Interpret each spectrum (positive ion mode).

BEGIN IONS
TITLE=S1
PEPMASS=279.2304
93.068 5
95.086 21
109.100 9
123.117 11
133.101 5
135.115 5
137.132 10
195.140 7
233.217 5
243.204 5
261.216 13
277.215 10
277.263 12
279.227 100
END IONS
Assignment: Low-mass fragments fit 123.117 C9H15+, 95.086 C7H11+. Eluted at 292 s.

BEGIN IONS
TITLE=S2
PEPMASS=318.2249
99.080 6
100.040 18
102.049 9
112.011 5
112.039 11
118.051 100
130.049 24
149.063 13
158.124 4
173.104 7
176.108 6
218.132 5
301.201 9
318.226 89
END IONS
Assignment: Best ion formula, uncertain: C16H32NO5+. This scan alone may not settle the call. (p = 0.75). Eluted at 294 s.

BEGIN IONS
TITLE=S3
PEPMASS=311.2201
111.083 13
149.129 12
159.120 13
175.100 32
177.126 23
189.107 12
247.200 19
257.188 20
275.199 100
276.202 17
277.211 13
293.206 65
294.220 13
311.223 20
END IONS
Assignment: Mass differences fit 2 H2O to 275.199, 3 H2O to 257.188. Composition C18H31O4+; not identified further. This scan alone may not settle the call. Eluted at 295 s.

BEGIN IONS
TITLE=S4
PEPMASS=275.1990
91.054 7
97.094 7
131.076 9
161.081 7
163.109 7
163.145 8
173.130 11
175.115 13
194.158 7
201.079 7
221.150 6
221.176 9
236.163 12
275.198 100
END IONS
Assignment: Composition C18H27O2+; not identified further. This scan alone may not settle the call. Eluted at 295 s.

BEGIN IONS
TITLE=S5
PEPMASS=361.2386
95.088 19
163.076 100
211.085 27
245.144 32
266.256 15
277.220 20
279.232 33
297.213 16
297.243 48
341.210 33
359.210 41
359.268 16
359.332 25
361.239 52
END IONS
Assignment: Best ion formula, uncertain: C22H33O4+. Eluted at 296 s.

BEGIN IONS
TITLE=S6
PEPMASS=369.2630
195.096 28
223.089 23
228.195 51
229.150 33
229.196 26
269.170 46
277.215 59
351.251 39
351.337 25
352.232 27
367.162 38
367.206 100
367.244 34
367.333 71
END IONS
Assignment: Mass differences fit H2O to 351.251. Best ion formula, uncertain: C21H37O5+. This scan alone may not settle the call. Much of the strong signal is not assigned to this ion. Eluted at 297 s.

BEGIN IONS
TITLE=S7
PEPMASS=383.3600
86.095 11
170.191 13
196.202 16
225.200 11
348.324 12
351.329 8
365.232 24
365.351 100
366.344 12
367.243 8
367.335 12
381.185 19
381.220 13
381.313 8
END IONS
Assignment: Mass differences fit H2O to 365.351, H2O + NH3 to 348.324. Low-mass fragments fit 170.191 C11H24N+. Candidate ion formulas, none certain: C23H47N2O2+, score 0.78. If right, neutral C23H46N2O2, [M+H]+. Eluted at 297 s.

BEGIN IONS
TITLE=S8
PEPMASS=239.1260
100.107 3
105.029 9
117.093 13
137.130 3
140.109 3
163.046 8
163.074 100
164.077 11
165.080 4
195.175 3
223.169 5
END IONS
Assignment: Likely formula C13H18O4 ([M+H]+, ion C13H19O4+). Class: Benzene and substituted derivatives. This scan alone may not settle the call. (p = 0.91). Eluted at 298 s.
Possible structures for C13H18O4 [M+H]+ (probability): 1-(2-hydroxypropoxy)propan-2-yl benzoate, CC(O)COCC(C)OC(=O)c1ccccc1, p=0.17; 1-(1-hydroxypropan-2-yloxy)propan-2-yl benzoate, CC(CO)OCC(C)OC(=O)c1ccccc1, p=0.08; 2-(2-hydroxypropoxy)propyl benzoate, CC(O)COC(C)COC(=O)c1ccccc1, p=0.08; 3-(3-hydroxypropoxy)propyl benzoate, O=C(OCCCOCCCO)c1ccccc1, p=0.05; 2-(1-hydroxypropan-2-yloxy)propyl benzoate, CC(CO)OC(C)COC(=O)c1ccccc1, p=0.04; other, p=0.58

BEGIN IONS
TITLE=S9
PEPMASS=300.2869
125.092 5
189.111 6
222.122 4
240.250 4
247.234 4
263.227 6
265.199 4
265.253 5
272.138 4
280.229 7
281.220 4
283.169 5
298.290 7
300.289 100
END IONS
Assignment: Best ion formula, uncertain: C18H38NO2+. This scan alone may not settle the call. Eluted at 298 s.

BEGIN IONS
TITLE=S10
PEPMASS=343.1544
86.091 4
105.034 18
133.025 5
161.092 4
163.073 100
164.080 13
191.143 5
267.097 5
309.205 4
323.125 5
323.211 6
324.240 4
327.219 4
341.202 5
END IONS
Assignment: Best ion formula, uncertain: C20H23O5+. Much of the strong signal is not assigned to this ion. Eluted at 298 s.

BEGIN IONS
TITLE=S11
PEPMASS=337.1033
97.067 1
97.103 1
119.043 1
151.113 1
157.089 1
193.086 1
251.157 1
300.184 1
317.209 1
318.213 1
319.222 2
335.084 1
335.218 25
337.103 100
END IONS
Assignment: Best ion formula, uncertain: C18H18NaO5+. This ion alone may not settle the call. Eluted at 299 s.

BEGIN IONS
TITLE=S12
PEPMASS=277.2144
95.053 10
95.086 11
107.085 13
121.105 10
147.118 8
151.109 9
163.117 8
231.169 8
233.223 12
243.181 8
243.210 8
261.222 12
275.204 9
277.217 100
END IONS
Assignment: Best ion formula, uncertain: C18H29O2+. Eluted at 301 s.

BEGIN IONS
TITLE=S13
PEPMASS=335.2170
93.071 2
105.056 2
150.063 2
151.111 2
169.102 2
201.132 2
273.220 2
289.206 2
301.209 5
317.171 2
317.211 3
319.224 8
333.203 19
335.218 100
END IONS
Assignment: Best ion formula, uncertain: C18H32NaO4+. Eluted at 302 s.

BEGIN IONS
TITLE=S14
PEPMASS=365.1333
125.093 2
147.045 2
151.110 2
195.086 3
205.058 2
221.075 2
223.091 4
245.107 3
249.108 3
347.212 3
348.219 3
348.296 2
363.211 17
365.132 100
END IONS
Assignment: Composition C20H22NaO5+; not identified further. This ion alone may not settle the call. Eluted at 303 s.

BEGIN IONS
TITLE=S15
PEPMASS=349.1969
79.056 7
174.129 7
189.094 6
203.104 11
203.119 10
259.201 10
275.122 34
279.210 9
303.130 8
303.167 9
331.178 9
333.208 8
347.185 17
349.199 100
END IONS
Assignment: Best ion formula, uncertain: C20H29O5+. This scan alone may not settle the call. Eluted at 304 s.

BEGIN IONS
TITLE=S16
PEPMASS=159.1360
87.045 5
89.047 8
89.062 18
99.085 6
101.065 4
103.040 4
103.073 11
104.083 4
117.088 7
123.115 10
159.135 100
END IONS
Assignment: Mass differences fit 2 H2O to 123.115, C4H8 to 103.073. Low-mass fragments fit 104.083 C3H10N3O+. Eluted at 304 s.

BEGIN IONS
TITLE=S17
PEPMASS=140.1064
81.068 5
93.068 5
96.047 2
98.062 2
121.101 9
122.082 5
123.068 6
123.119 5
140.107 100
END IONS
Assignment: Best ion formula, uncertain: C8H14NO+. This scan alone may not settle the call. Eluted at 305 s.

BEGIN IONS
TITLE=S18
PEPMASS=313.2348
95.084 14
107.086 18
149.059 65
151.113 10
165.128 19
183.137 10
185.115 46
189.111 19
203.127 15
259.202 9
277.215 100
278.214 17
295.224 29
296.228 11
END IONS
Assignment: Mass differences fit H2O to 295.224, 2 H2O to 277.215. Best ion formula, uncertain: C18H33O4+. (p = 0.84). Eluted at 306 s.

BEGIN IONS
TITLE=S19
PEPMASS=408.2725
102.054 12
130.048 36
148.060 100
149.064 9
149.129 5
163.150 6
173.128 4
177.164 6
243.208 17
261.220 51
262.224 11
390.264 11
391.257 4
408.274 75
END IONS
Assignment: Mass differences fit H2O to 390.264. Likely formula C23H37NO5 ([M+H]+, ion C23H38NO5+). Class: Carboxylic acids and derivatives. (p = 0.94). Eluted at 306 s.

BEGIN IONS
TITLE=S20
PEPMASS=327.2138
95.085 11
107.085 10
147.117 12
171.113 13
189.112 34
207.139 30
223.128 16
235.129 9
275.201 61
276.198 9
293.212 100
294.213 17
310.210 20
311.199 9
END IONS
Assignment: Best ion formula, uncertain: C18H31O5+. Eluted at 306 s.

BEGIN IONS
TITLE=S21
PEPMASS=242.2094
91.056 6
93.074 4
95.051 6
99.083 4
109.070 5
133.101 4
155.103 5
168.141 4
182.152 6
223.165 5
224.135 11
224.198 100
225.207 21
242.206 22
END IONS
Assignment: Mass differences fit H2O to 224.198. Best ion formula, uncertain: C14H28NO2+. Eluted at 307 s.

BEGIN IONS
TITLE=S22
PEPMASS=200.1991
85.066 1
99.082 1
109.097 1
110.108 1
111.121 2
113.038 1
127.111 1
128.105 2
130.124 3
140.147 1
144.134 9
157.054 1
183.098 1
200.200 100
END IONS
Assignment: Best ion formula, uncertain: C12H26NO+. This scan alone may not settle the call. Eluted at 312 s.

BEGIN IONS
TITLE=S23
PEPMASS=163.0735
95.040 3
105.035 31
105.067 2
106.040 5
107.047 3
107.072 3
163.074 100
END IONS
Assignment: Best ion formula, uncertain: C10H11O2+. This scan alone may not settle the call. (p = 0.80). Eluted at 312 s.
Possible structures for C10H10O2 [M+H]+ (probability): Benzoylacetone, CC(=O)CC(=O)c1ccccc1, p=0.30; Allyl benzoate, C=CCOC(=O)c1ccccc1, p=0.13; other, p=0.57

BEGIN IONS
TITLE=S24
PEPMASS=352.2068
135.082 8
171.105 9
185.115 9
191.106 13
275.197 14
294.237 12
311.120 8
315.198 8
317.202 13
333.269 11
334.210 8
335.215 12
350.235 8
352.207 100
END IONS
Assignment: Composition C17H31NNaO5+; not identified further. This ion alone may not settle the call. Eluted at 312 s.

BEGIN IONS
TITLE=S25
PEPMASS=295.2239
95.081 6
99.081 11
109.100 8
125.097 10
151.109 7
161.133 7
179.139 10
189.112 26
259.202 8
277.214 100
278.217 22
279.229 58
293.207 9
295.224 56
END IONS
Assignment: Mass differences fit H2O to 277.214. Likely formula C18H30O3 ([M+H]+, ion C18H31O3+). Class: Fatty Acyls. (p = 0.90). Eluted at 313 s.

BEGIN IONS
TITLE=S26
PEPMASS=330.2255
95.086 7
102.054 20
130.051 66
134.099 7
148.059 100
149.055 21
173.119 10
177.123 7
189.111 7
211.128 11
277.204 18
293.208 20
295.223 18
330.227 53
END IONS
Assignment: [M+H]+ of C17H31NO5; a weak lead is glutamate dodecanoic acid, CCCCCCCCCCCC(=O)NC(CCC(=O)O)C(=O)O or something close to it. Class: Carboxylic acids and derivatives. (p = 0.57). Eluted at 313 s.
Possible structures for C17H31NO5 [M+H]+ (probability): glutamate dodecanoic acid, CCCCCCCCCCCC(=O)NC(CCC(=O)O)C(=O)O, p=0.43; other, p=0.57

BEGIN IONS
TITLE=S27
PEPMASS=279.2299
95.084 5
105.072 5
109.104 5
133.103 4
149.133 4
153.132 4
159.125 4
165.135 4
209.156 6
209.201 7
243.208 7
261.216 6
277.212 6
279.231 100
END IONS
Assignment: Mass differences fit 2 H2O to 243.208. Composition C18H31O2+; not identified further. This scan alone may not settle the call. Eluted at 313 s.

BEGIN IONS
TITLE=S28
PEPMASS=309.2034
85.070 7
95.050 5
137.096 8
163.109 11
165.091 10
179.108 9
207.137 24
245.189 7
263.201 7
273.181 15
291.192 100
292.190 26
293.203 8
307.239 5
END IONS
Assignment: Mass differences fit H2O to 291.192, 2 H2O to 273.181. Best ion formula, uncertain: C18H29O4+. This scan alone may not settle the call. Eluted at 314 s.

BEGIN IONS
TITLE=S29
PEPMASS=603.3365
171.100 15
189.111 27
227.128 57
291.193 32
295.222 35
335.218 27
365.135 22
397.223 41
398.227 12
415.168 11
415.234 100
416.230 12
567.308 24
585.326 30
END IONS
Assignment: Mass differences fit H2O to 585.326. Best ion formula, uncertain: C30H51O12+. Eluted at 314 s.

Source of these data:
Organism: Homo sapiens
Acquired on: maXis
Run details: method: reverse phase C18, positive ESI, maXis II; clinical group: deceased; treatment: decomposition of donor body outdoors; extract: 80% methanol; material: skin swab
Dataset: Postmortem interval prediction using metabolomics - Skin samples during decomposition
